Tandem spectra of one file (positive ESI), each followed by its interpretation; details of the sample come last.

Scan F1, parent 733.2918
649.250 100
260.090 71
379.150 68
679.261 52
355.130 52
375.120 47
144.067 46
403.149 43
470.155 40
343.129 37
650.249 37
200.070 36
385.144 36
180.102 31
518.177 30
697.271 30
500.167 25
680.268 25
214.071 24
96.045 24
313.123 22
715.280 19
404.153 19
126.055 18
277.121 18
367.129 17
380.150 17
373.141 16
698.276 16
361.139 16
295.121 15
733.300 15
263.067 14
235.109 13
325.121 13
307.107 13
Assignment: Mass differences fit H2O to 715.280, 2 H2O to 697.271, 3 H2O to 679.261. Fragments with one fitting formula: 126.055 C6H8NO2+, 96.045 C5H6NO+. No confident formula. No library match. Retention time: 276 s.

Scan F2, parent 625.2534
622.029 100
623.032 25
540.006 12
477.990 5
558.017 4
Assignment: Ion formula probably C36H37N2O8+. Some main peaks are unassigned, so the spectrum may be mixed. Retention time: 290 s.

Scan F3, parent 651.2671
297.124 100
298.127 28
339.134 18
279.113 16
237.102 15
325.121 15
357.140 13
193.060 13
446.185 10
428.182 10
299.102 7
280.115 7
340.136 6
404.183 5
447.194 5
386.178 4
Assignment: Ranked ion formulas (unconfirmed): C36H40N2NaO8+ (94% of fragment height). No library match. Retention time: 328 s.

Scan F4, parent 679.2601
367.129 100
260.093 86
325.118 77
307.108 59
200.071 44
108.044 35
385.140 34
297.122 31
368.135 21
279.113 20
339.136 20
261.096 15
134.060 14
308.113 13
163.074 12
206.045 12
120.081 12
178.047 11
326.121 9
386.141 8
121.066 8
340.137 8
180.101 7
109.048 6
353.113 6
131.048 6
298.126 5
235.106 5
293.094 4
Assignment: Fragments with one fitting formula: 108.044 C6H6NO+. No confident formula. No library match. Retention time: 324 s.

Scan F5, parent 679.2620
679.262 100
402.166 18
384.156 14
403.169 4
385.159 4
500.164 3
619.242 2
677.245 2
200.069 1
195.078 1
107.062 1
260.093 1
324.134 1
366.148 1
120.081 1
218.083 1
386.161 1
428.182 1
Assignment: Mass differences fit C2H4O2 to 619.242. No confident formula. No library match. Retention time: 287 s.

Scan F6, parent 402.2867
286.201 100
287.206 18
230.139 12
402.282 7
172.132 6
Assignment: [M+H]+ of C21H39NO6; best candidate, uncertain: butyl 3-[bis(3-butoxy-3-oxopropyl)amino]propanoate, CCCCOC(=O)CCN(CCC(=O)OCCCC)CCC(=O)OCCCC. Estimated probability 0.54. Retention time: 374 s.
Ranked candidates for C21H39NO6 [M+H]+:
- butyl 3-[bis(3-butoxy-3-oxopropyl)amino]propanoate, CCCCOC(=O)CCN(CCC(=O)OCCCC)CCC(=O)OCCCC 54%
- CC(C)COC(=O)CCN(CCC(=O)OCC(C)C)CCC(=O)OCC(C)C 9%
- something else 37%

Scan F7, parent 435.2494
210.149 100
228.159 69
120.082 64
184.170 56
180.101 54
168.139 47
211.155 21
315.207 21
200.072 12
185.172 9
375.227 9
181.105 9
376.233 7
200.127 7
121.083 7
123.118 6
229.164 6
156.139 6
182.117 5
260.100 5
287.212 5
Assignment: Fragments with one fitting formula: 168.139 C10H18NO+, 156.139 C9H18NO+. No confident formula. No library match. Retention time: 349 s.

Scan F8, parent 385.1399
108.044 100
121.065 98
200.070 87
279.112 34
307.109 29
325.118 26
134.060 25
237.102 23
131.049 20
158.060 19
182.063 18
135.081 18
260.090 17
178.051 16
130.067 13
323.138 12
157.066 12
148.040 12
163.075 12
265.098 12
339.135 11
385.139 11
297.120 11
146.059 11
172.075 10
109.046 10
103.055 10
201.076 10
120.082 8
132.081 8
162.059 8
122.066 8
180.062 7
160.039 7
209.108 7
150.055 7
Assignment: Mass differences fit CH2O2 to 339.135, C2H4O2 to 325.118. Fragments with one fitting formula: 135.081 C9H11O+, 121.065 C8H9O+, 108.044 C6H6NO+. No confident formula. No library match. Retention time: 272 s.

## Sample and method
Source given for the study: food metagenome
Mass spectrometer: maXis
Preparation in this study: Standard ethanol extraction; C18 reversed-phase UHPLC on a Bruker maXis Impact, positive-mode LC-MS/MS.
Run details: material: zero calorie sweetener; method: C18 RP-UHPLC, positive mode, maXis Impact; extract: ethanol
Dataset: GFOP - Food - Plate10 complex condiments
